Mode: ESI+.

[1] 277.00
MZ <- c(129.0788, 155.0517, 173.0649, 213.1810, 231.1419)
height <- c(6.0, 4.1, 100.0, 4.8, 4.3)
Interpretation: Reads as inorganic or metal-containing ion. This scan alone may not settle the call. Estimated probability 0.78. Observed at 3.3 min.

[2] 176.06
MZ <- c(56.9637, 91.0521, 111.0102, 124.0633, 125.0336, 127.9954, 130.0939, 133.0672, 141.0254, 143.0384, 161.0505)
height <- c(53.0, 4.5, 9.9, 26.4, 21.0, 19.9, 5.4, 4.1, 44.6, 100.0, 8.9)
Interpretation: Reads as calcium adduct ion (CaC8H12N2+). Estimated probability 0.57. Observed at 3.3 min.

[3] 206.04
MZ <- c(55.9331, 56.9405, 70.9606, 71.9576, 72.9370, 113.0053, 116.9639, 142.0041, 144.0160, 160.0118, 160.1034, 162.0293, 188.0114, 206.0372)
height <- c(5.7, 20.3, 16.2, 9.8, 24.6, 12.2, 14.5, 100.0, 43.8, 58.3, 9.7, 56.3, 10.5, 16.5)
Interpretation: Reads as siloxane background ion. This scan alone may not settle the call. Estimated probability 0.93. Observed at 3.3 min.

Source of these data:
Source: Mus musculus
Mass spectrometer: ABI Sciex 5600 TripleTOF
Sample: treatment: none (chow diet); material: serum; genotype: Ahr heterozygous (Ahr+/-); chromatography: Reversed phase; ACQUITY UPLC BEH C18 (100 x 2.1mm,1.7um)
Project: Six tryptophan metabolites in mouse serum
